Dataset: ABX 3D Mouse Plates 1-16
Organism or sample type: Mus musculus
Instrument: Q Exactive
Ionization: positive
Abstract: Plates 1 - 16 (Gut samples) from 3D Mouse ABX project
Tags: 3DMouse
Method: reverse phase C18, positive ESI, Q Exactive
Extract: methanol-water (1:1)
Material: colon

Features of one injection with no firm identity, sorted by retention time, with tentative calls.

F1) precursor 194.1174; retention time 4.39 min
• 58.0656:22 (C3H8N+)
• 105.0696:2
• 107.0492:5 (C7H7O+ (C4H9NO lost))
• 133.1010:6 (C10H13+ (CH3NO2 lost))
• 135.0441:70 (C8H7O2+ (C3H9N lost))
• 135.1167:2
• 194.1177:100 (precursor)
[M]+ of C11H16NO2; best candidate, uncertain: (4-carboxyphenyl)methyl-trimethylazanium, C[N+](C)(C)Cc1ccc(C(=O)O)cc1. Estimated probability 0.57.
Chance of each structure for C11H16NO2 [M]+: (4-carboxyphenyl)methyl-trimethylazanium, C[N+](C)(C)Cc1ccc(C(=O)O)cc1 57% | (3-carboxyphenyl)methyl-trimethylazanium, C[N+](C)(C)Cc1cccc(C(=O)O)c1 6% | something else 37%

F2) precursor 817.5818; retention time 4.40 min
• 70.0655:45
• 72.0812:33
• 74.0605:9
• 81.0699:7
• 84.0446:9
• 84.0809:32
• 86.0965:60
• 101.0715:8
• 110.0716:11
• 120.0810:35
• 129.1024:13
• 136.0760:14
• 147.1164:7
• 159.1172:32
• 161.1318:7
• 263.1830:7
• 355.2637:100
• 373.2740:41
By mass alone: 159.1172 C12H15+, 147.1164 C11H15+, 136.0760 C8H10NO+, 120.0810 C8H10N+, 110.0716 C5H8N3+, 101.0715 C4H9N2O+, 86.0965 C5H12N+, 84.0809 C5H10N+, 84.0446 C4H6NO+, 81.0699 C6H9+, 74.0605 C3H8NO+, 72.0812 C4H10N+, 70.0655 C4H8N+. Commonly read as 120.0810 (phenylalanine immonium), 86.0965 (leucine or isoleucine immonium), 84.0809 (lysine or pipecolate immonium), though other structures fit.

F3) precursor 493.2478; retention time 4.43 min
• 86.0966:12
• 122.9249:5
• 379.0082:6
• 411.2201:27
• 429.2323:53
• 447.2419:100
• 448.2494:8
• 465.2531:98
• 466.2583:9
Precursor loses CO to 465.2531, CH2O2 to 447.2419, CH2O2 + H2O to 429.2323. Tentative formulas, best first: C32H33N2O3+ (score 0.84, explains 77%). Top candidate: [M+H]+ of C32H32N2O3. Assuming C32H33N2O3+: assigned ions: 465.2531 C31H33N2O2+, 447.2419 C31H31N2O+, 429.2323 C31H29N2+, 86.0966 C5H12N+.

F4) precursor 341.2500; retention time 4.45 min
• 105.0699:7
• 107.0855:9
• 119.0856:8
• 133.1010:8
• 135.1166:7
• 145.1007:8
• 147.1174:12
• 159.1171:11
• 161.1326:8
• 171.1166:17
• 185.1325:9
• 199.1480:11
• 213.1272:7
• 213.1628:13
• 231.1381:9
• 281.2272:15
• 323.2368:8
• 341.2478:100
By mass alone: 147.1174 C11H15+, 135.1166 C10H15+, 133.1010 C10H13+, 119.0856 C9H11+, 107.0855 C8H11+, 105.0699 C8H9+.

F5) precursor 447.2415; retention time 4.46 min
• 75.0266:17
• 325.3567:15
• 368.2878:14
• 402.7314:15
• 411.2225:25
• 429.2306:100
Precursor loses H2O to 429.2306. Tentative formulas, best first: C22H39O7S+ (score 0.10, explains 46%); C22H41O5P2+ (score 0.08, explains 49%).

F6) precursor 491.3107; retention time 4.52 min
• 69.0702:7 (C5H9+)
• 82.0654:9 (C5H8N+)
• 84.0810:100 (C5H10N+)
• 86.0968:6 (C5H12N+)
• 100.1121:7 (C6H14N+)
• 128.0707:22 (C6H10NO2+)
• 130.0865:49 (C6H12NO2+)
• 145.0656:5 (C10H9O+)
• 166.1597:17 (C11H20N+)
• 183.1865:23 (C11H23N2+)
• 255.1704:35 (C13H23N2O3+)
• 259.1338:9 (C16H19O3+)
• 327.1961:25 (C21H27O3+)
• 404.2307:6
• 405.2387:6 (C22H33N2O5+ (C5H10O lost))
• 410.2705:9 (C26H36NO3+ (CH7NO3 lost))
• 455.2925:7 (C27H39N2O4+ (2 H2O lost))
• 473.3016:67 (C27H41N2O5+ (H2O lost))
Tentative composition C27H43N2O6+. Estimated probability 0.77.

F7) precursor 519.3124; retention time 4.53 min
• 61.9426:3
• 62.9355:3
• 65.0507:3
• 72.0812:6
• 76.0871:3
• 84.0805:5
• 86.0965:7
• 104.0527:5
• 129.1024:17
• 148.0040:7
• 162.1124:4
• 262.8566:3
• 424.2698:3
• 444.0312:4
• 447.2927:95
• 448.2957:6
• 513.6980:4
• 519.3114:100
By mass alone: 86.0965 C5H12N+, 84.0805 C5H10N+, 72.0812 C4H10N+.

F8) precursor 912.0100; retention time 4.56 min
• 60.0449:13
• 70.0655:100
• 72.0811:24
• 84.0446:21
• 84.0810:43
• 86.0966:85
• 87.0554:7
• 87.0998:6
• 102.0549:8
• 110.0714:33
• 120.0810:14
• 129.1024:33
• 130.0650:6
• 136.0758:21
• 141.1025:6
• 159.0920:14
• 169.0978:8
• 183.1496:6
By mass alone: 169.0978 C8H13N2O2+, 159.0920 C10H11N2+, 141.1025 C7H13N2O+, 136.0758 C8H10NO+, 130.0650 C9H8N+, 120.0810 C8H10N+, 110.0714 C5H8N3+, 102.0549 C4H8NO2+, 87.0554 C3H7N2O+, 86.0966 C5H12N+, 84.0810 C5H10N+, 84.0446 C4H6NO+, 72.0811 C4H10N+, 70.0655 C4H8N+, 60.0449 C2H6NO+. Commonly read as 136.0758 (tyrosine immonium), 110.0714 (histidine immonium), 86.0966 (leucine or isoleucine immonium), though other structures fit.

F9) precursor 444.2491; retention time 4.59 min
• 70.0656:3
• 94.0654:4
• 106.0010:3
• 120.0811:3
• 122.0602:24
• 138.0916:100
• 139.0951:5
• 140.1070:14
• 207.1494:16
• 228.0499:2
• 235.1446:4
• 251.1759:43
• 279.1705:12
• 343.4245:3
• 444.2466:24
Tentative formulas, best first: C24H34N3O5+ (score 0.81, explains 88%). Top candidate: [M+H]+ of C24H33N3O5. Assuming C24H34N3O5+: fragments: 279.1705 C15H23N2O3+, 251.1759 C14H23N2O2+, 235.1446 C13H19N2O2+, 207.1494 C12H19N2O+, 140.1070 C8H14NO+, 138.0916 C8H12NO+, 122.0602 C7H8NO+.

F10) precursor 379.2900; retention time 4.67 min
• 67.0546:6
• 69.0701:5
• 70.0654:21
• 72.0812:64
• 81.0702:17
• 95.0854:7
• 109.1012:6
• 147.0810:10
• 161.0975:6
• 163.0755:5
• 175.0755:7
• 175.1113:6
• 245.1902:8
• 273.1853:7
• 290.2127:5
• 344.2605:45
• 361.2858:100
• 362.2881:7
By mass alone: 109.1012 C8H13+, 95.0854 C7H11+, 81.0702 C6H9+, 72.0812 C4H10N+, 70.0654 C4H8N+, 69.0701 C5H9+, 67.0546 C5H7+. Commonly read as 70.0654 (proline immonium), though other structures fit.

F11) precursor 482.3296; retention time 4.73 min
• 75.0266:100 (C3H7S+)
• 86.0966:24 (C5H12N+)
• 92.0531:27 (C3H10NS+)
• 118.8609:3
• 126.0217:4
• 146.9371:4
• 160.0754:5 (C10H10NO+)
• 176.1069:7 (C11H14NO+)
• 188.1423:4
• 245.1662:5
• 279.1696:4
• 289.1910:25
• 317.1496:3
• 320.2473:3
• 355.2635:4
• 357.8816:3
• 400.8259:3
• 429.2990:4
[M+H]+ of C27H47NO4S; best candidate, uncertain: CSCCNC(=O)CCC(C)C1CCC2C3C(O)C(O)C4CC(O)CCC4(C)C3CCC12C. Class: Steroids and steroid derivatives. Estimated probability 0.65.
Chance of each structure for C27H47NO4S [M+H]+: CSCCNC(=O)CCC(C)C1CCC2C3C(O)C(O)C4CC(O)CCC4(C)C3CCC12C 65% | CSCCNC(=O)CCC(C)C1CCC2C3C(O)CC4CC(O)CCC4(C)C3CC(O)C12C 6% | something else 29%

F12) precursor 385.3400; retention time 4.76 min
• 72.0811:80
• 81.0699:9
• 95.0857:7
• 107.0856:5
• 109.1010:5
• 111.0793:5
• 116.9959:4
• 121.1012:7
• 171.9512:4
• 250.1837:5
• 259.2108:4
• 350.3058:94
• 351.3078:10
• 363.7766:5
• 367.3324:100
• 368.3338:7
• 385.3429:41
By mass alone: 121.1012 C9H13+, 109.1010 C8H13+, 95.0857 C7H11+, 81.0699 C6H9+, 72.0811 C4H10N+.

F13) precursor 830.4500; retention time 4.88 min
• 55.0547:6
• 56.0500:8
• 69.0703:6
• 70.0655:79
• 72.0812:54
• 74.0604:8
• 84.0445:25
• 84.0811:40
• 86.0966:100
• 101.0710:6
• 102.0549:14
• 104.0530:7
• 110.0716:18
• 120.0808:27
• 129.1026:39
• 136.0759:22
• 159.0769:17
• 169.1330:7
By mass alone: 159.0769 C6H11N2O3+, 136.0759 C8H10NO+, 120.0808 C8H10N+, 110.0716 C5H8N3+, 102.0549 C4H8NO2+, 101.0710 C4H9N2O+, 86.0966 C5H12N+, 84.0811 C5H10N+, 84.0445 C4H6NO+, 74.0604 C3H8NO+, 72.0812 C4H10N+, 70.0655 C4H8N+, 69.0703 C5H9+, 56.0500 C3H6N+, 55.0547 C4H7+. Commonly read as 136.0759 (tyrosine immonium), 120.0808 (phenylalanine immonium), 110.0716 (histidine immonium), though other structures fit.

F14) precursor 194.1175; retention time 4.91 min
• 58.0656:21 (C3H8N+)
• 107.0493:4 (C7H7O+ (C4H9NO lost))
• 135.0441:67 (C8H7O2+ (C3H9N lost))
• 136.0485:2
• 194.1177:100 (precursor)
[M]+ of C11H16NO2; best candidate, uncertain: (4-carboxyphenyl)methyl-trimethylazanium, C[N+](C)(C)Cc1ccc(C(=O)O)cc1. Estimated probability 0.58.
Chance of each structure for C11H16NO2 [M]+: (4-carboxyphenyl)methyl-trimethylazanium, C[N+](C)(C)Cc1ccc(C(=O)O)cc1 58% | (3-carboxyphenyl)methyl-trimethylazanium, C[N+](C)(C)Cc1cccc(C(=O)O)c1 6% | something else 36%

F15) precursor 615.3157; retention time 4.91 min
• 59.0495:5 (C3H7O+)
• 72.8823:3
• 84.0808:3
• 86.0966:15 (C5H12N+)
• 129.1026:4
• 131.0706:4 (C6H11O3+)
• 146.0575:12 (C7H9NNaO+)
• 147.0657:3
• 188.0688:5 (C9H11NNaO2+)
• 190.0848:8 (C9H13NNaO2+)
• 202.0841:91 (C10H13NNaO2+)
• 203.0876:4
• 281.1629:4
• 313.1519:100
• 314.1552:4
• 325.1523:41
• 326.1547:3
• 615.3130:4 (precursor)
Likely Urobilinogen, CCC1=C(C)C(Cc2[nH]c(Cc3[nH]c(CC4NC(=O)C(C)=C4CC)c(C)c3CCC(=O)O)c(CCC(=O)O)c2C)NC1=O (C33H44N4O6, [M+Na]+). Class: Tetrapyrroles and derivatives. Estimated probability 0.72.
Chance of each structure for C33H44N4O6 [M+Na]+: Urobilinogen, CCC1=C(C)C(Cc2[nH]c(Cc3[nH]c(CC4NC(=O)C(C)=C4CC)c(C)c3CCC(=O)O)c(CCC(=O)O)c2C)NC1=O 72% | CCC1=C(C)C(Cc2[nH]c(Cc3[nH]c(CC4NC(=O)C(CC)=C4C)c(C)c3CCC(=O)O)c(CCC(=O)O)c2C)NC1=O 8% | something else 20%

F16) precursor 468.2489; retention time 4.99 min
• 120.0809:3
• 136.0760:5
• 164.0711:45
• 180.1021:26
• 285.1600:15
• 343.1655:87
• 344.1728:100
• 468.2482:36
Tentative formulas, best first: C26H34N3O5+ (score 0.83, explains 100%); C22H40NNaO6P+ (score 0.09, explains 100%). Top candidate: [M+H]+ of C26H33N3O5. Assuming C26H34N3O5+: fragment formulas: 343.1655 C19H23N2O4+, 285.1600 C17H21N2O2+, 180.1021 C10H14NO2+, 164.0711 C9H10NO2+, 136.0760 C8H10NO+.

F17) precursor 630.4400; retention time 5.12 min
• 57.0340:4 (C3H5O+)
• 59.0497:100 (C3H7O+)
• 70.0656:4
• 72.0811:5
• 84.0810:5
• 86.0967:12
• 103.0755:11 (C5H11O2+)
• 117.0910:17 (C6H13O2+)
• 120.0810:4
• 129.1025:4
• 129.9109:2
• 131.0704:96 (C6H11O3+)
• 175.1335:5 (C9H19O3+)
• 321.7934:3
• 355.1109:3
Tentative composition C30H64NO12+. Estimated probability 0.57.
Chance of each structure for C30H60O12 [M+NH4]+: CC(O)COC(C)COC(C)COC(C)COC(C)COC(C)COC(C)COC(C)COC(C)COC(C)C(=O)O (in silico) 7% | CC(O)COC(C)COC(C)COC(C)COC(C)COC(C)COC(C)COC(C)COC(C)COCCC(=O)O 4% | something else 89%

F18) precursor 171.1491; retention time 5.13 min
• 55.0547:8 (C4H7+)
• 72.0448:70 (C3H6NO+ (C6H13N lost))
• 83.0858:15 (C6H11+ (C3H8N2O lost))
• 89.0711:100 (C3H9N2O+ (C6H10 lost))
• 92.0498:6 (C6H6N+ (C3H13NO lost))
• 93.0574:4
• 107.9502:7
• 125.9610:9
• 130.9668:13
• 147.9651:2
• 148.9774:32
• 171.1495:96 (precursor)
[M+H]+ of C9H18N2O; best candidate, uncertain: 3-Cyclohexyl-1,1-dimethylurea, CN(C)C(=O)NC1CCCCC1. Estimated probability 0.58.
Chance of each structure for C9H18N2O [M+H]+: 3-Cyclohexyl-1,1-dimethylurea, CN(C)C(=O)NC1CCCCC1 58% | something else 42%

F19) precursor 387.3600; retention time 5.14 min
• 72.0811:62 (C4H10N+)
• 81.0702:9 (C6H9+)
• 81.9347:7
• 85.0284:12 (C4H5O2+)
• 95.0857:13 (C7H11+)
• 107.0854:8 (C8H11+)
• 135.1170:9 (C10H15+)
• 147.1172:13 (C11H15+)
• 159.1178:9 (C12H15+)
• 167.2123:8
• 259.1269:9
• 352.3208:100 (C22H42NO2+ (H2O + NH3 lost))
• 355.2643:8
• 369.2815:12
• 369.3492:95 (C22H45N2O2+ (H2O lost))
• 387.3593:61 (precursor)
Tentative composition C22H47N2O3+. Estimated probability 0.75.

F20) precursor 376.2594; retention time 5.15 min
• 57.0704:10 (C4H9+)
• 72.0810:1 (C4H10N+)
• 209.1290:9 (C11H17N2O2+)
• 218.1290:2 (C12H16N3O+)
• 236.1816:1
• 275.1746:5 (C16H23N2O2+)
• 292.2017:7 (C16H26N3O2+ (C5H8O lost))
• 293.1867:9 (C16H25N2O3+ (C5H9N lost))
• 302.1866:20 (C17H24N3O2+ (C4H10O lost))
• 349.1320:1
• 376.2601:100 (precursor)
Likely CC(C)(C)C(=O)Nc1cc(NC(=O)C(C)(C)C)cc(NC(=O)C(C)(C)C)c1 (C21H33N3O3, [M+H]+). Estimated probability 0.75.
Chance of each structure for C21H33N3O3 [M+H]+: CC(C)(C)C(=O)Nc1cc(NC(=O)C(C)(C)C)cc(NC(=O)C(C)(C)C)c1 75% | something else 25%

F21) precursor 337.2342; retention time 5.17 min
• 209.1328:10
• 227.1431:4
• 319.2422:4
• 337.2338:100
Tentative composition C18H34NaO4+. Another ion of the same compound would help confirm this.

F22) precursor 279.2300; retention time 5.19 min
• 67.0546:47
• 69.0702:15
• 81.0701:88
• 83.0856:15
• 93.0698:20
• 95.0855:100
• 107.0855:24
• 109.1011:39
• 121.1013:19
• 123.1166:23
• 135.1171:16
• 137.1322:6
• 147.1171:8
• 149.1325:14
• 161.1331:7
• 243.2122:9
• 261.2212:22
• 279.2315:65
By mass alone: 149.1325 C11H17+, 137.1322 C10H17+, 123.1166 C9H15+, 121.1013 C9H13+, 109.1011 C8H13+, 107.0855 C8H11+, 95.0855 C7H11+, 93.0698 C7H9+, 83.0856 C6H11+, 69.0702 C5H9+, 67.0546 C5H7+. Tentative formulas, best first: C16H32NaO2+ (score 0.11, explains 88%).

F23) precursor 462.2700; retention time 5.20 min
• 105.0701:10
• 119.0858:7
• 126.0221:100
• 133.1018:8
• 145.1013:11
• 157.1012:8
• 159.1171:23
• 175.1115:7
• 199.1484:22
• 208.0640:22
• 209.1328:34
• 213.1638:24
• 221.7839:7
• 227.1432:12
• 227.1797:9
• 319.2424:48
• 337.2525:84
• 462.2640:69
By mass alone: 159.1171 C12H15+, 157.1012 C12H13+, 145.1013 C11H13+, 133.1018 C10H13+, 119.0858 C9H11+, 105.0701 C8H9+.

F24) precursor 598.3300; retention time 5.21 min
• 70.0655:8 (C4H8N+)
• 72.0811:5 (C4H10N+)
• 84.0808:5 (C5H10N+)
• 86.0969:9 (C5H12N+)
• 88.9324:5
• 103.9401:5
• 110.0715:6 (C5H8N3+)
• 136.0752:6 (C8H10NO+)
• 162.0552:100 (C9H8NO2+)
• 180.1022:94 (C10H14NO2+)
• 181.1057:10
• 190.0497:27 (C10H8NO3+)
• 208.0604:56 (C10H10NO4+)
• 474.2440:5
Tentative composition C25H44N9O8+. This spectrum alone may not be enough to confirm it. Estimated probability 0.58.
Chance of each structure for C25H43N9O8 [M+H]+: CC(C)C(NC(=O)CNC(=O)C(CCCNC(=N)N)NC(=O)C1CCC(=O)N1)C(=O)NC(C(=O)NCC(=O)O)C(C)C (in silico) 12% | something else 88%

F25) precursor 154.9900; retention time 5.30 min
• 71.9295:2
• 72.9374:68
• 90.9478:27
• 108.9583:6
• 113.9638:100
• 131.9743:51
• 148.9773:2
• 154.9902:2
Likely inorganic or metal-containing ion. Estimated probability 0.80.
